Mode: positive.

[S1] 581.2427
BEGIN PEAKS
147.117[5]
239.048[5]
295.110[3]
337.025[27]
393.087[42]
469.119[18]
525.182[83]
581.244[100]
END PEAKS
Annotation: Neutral losses: C4H8 to 525.182. Fragments with one fitting formula: 147.117 C11H15+. Candidate ion formulas, none certain: C29H43O8P2+, score 0.18. Elutes at 479 s.

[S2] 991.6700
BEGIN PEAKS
478.385[15]
496.375[100] (C25H55NO6P+)
510.437[8]
599.492[44]
END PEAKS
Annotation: Composition C48H101N2O14P2+; not identified further. This scan alone may not settle the call. Elutes at 460 s.

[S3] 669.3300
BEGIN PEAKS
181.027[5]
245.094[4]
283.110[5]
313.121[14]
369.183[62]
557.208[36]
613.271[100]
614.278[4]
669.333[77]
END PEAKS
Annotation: Neutral losses: C4H8 to 613.271. Candidate ion formulas, none certain: C41H46N2NaO5+, score 0.40. Elutes at 531 s.

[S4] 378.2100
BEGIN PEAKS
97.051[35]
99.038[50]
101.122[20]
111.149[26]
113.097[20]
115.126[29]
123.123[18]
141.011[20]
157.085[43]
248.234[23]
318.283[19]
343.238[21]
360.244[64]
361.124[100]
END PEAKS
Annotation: Fragments with one fitting formula: 97.051 C3H5N4+. Elutes at 552 s.

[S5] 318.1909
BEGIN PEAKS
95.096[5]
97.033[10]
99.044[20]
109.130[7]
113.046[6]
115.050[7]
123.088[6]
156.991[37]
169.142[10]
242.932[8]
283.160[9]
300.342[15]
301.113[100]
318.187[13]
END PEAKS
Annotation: Composition C15H28NO6+; not identified further. This scan alone may not settle the call. Some main peaks are unassigned, so the spectrum may be mixed. Elutes at 428 s.

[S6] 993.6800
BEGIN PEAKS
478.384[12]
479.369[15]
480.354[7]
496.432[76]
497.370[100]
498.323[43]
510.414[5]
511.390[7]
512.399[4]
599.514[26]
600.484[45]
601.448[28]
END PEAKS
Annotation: Tentative composition C48H101N2O14P2+. What was isolated is the M+2 isotope of that ion. Elutes at 453 s.

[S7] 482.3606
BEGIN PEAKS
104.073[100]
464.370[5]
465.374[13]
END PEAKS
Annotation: Composition C24H53NO6P+; not identified further. This scan alone may not settle the call. Some main peaks are unassigned, so the spectrum may be mixed. Elutes at 495 s.

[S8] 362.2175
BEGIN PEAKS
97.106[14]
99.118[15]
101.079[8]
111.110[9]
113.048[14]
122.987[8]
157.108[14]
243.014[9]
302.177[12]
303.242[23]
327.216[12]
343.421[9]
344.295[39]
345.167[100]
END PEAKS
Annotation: Composition C17H32NO7+; not identified further. This scan alone may not settle the call. Elutes at 504 s.

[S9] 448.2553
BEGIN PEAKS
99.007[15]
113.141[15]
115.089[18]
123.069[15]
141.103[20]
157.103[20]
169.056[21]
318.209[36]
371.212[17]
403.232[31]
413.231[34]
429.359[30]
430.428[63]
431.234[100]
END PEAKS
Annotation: Fragments with one fitting formula: 141.103 C7H13N2O+. Elutes at 537 s.

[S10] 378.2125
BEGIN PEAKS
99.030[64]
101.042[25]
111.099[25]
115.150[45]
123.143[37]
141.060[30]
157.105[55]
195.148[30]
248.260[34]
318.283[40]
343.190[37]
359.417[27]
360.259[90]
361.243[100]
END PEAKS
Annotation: Tentative composition C17H32NO8+. This scan alone may not settle the call. Elutes at 489 s.

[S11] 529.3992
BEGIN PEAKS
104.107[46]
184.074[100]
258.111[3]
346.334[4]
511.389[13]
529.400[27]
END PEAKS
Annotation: Neutral losses: H2O to 511.389. Candidate ion formulas, none certain: C32H53N2O4+, score 0.77. Top candidate: [M+H]+ of C32H52N2O4. If C32H53N2O4+: peaks explained: 511.389 C32H51N2O3+, 104.107 C5H14NO+. Elutes at 472 s.

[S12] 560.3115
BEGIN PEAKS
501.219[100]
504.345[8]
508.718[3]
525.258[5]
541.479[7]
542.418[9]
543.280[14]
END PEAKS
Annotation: Composition C26H52KNO7P+; not identified further. This scan alone may not settle the call. Some main peaks are unassigned, so the spectrum may be mixed. Elutes at 471 s.

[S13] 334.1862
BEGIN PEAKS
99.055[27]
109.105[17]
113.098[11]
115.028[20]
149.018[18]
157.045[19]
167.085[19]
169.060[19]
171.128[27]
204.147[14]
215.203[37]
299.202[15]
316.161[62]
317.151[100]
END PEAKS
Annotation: Composition C15H28NO7+; not identified further. This scan alone may not settle the call. Elutes at 449 s.

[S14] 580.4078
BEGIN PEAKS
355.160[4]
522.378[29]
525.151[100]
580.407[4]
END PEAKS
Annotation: Tentative composition C28H59N3O7P+. This scan alone may not settle the call. Some main peaks are unassigned, so the spectrum may be mixed. Elutes at 471 s.

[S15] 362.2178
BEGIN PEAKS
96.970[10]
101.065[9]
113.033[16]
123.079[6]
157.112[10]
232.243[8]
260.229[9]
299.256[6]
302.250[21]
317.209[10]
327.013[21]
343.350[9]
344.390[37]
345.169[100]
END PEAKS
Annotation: Composition C17H32NO7+; not identified further. This scan alone may not settle the call. Elutes at 432 s.

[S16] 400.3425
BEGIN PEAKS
85.093[10]
199.095[7]
239.284[12]
299.212[43]
300.195[29]
341.307[100] (C21H41O3+ (loss of C2H5NO))
383.265[5]
END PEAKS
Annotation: Composition C23H46NO4+; not identified further. Class: Fatty Acyls. This scan alone may not settle the call. Elutes at 435 s.

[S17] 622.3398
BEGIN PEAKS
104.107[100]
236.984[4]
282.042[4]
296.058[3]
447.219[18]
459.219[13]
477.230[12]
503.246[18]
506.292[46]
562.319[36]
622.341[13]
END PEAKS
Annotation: Neutral losses: C2H4O2 to 562.319. Fragments with one fitting formula: 104.107 C5H14NO+. Often a marker: 104.107 (choline); isomers are possible. Elutes at 553 s.

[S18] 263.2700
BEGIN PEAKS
95.085[6] (C7H11+ (loss of C7H24N2O2))
104.992[13]
109.101[6] (C8H13+ (loss of C6H22N2O2))
123.117[4] (C9H15+ (loss of C5H20N2O2))
132.139[100] (C7H18NO+ (loss of C7H17NO))
245.118[4]
245.154[7]
245.227[13]
END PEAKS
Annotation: Tentative composition C14H35N2O2+. Elutes at 521 s.

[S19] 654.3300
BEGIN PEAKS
119.901[5]
239.256[5]
279.753[4]
313.115[5]
343.656[4]
369.183[28] (C19H30O5P+)
406.117[5] (C16H26NO7P2+)
413.031[7]
581.242[34] (C29H43O8P2+ (loss of C4H11N))
598.270[59] (C29H46NO8P2+ (loss of C4H8))
623.854[5]
637.306[40] (C33H51O8P2+ (loss of NH3))
654.331[100] (C33H54NO8P2+ precursor)
END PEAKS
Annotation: Tentative composition C33H54NO8P2+. This scan alone may not settle the call. Elutes at 485 s.

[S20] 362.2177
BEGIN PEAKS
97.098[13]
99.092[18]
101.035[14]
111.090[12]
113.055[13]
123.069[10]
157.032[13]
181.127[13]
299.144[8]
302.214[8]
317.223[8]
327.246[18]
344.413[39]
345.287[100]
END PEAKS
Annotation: Composition C17H32NO7+; not identified further. This scan alone may not settle the call. Elutes at 540 s.

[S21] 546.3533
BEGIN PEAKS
146.982[100] (C2H5NaO4P+)
341.306[67] (C21H41O3+)
363.288[3]
487.280[95] (C23H45NaO7P+ (loss of C3H9N))
546.355[20] (C26H54NNaO7P+ precursor)
END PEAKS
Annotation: Likely the lipid LPC 18:0 (C26H54NO7P, [M+Na]+). Elutes at 524 s.

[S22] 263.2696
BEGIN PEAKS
95.085[3]
104.992[10]
109.101[4] (C8H13+ (loss of C6H22N2O2))
132.139[100] (C7H18NO+ (loss of C7H17NO))
217.159[3]
245.154[6]
245.227[7]
END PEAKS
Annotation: Tentative composition C14H35N2O2+. Elutes at 543 s.

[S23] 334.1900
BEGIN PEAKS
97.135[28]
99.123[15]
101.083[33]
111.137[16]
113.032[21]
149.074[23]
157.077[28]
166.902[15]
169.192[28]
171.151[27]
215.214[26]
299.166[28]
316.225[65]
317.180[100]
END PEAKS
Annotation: Fragments with one fitting formula: 157.077 C10H9N2+. Elutes at 512 s.

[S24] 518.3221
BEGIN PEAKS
146.982[99] (C2H5NaO4P+)
313.275[71] (C19H37O3+)
335.257[3]
459.250[100] (C21H41NaO7P+ (loss of C3H9N))
518.323[21] (C24H50NNaO7P+ precursor)
END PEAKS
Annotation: A weak lead: LPC 16:0, C24H50NO7P, [M+Na]+. Elutes at 434 s.

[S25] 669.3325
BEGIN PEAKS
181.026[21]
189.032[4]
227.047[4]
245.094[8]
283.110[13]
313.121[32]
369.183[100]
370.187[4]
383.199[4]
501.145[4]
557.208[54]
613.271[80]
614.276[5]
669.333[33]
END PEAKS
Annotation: Neutral losses: C4H8 to 613.271. Candidate ion formulas, none certain: C41H46N2NaO5+, score 0.10. Elutes at 492 s.

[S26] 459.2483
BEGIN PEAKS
146.982[32] (C2H5NaO4P+)
313.274[27] (C19H37O3+ (loss of C2H4NaO4P))
415.222[4] (C19H37NaO6P+ (loss of C2H4O))
459.249[100] (C21H41NaO7P+ precursor)
END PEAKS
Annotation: Tentatively C=COP(=O)(O)OCC(O)COC(=O)CCCCCCCCCCCCCCC or a related isomer (C21H41O7P, [M+Na]+). Elutes at 455 s.
Ranked candidates for C21H41O7P [M+Na]+: C=COP(=O)(O)OCC(O)COC(=O)CCCCCCCCCCCCCCC, p=0.25 | CCCCCCCCCCCCCCCC(=O)OCC(O)COP1(=O)OCCO1 (in silico), p=0.10 | something else, p=0.65

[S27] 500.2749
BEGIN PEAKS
337.275[8] (C21H37O3+ (loss of C2H7NNaO4P))
439.223[13] (C21H37NaO6P+ (loss of C2H7NO))
457.234[100] (C21H39NaO7P+ (loss of C2H5N))
END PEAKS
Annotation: A weak lead: LPE 18:2, C23H44NO7P, [M+Na]+. Elutes at 428 s.

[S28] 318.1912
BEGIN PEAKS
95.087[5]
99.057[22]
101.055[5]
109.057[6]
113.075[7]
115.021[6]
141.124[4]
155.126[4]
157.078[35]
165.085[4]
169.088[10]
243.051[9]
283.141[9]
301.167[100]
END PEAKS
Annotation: Composition C15H28NO6+; not identified further. This scan alone may not settle the call. Elutes at 526 s.

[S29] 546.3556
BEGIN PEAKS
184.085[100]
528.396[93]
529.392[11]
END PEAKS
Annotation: Composition C28H53NO7P+; not identified further. This scan alone may not settle the call. Some main peaks are unassigned, so the spectrum may be mixed. Elutes at 423 s.

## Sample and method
Acquired on: LTQ Velos ETD
Study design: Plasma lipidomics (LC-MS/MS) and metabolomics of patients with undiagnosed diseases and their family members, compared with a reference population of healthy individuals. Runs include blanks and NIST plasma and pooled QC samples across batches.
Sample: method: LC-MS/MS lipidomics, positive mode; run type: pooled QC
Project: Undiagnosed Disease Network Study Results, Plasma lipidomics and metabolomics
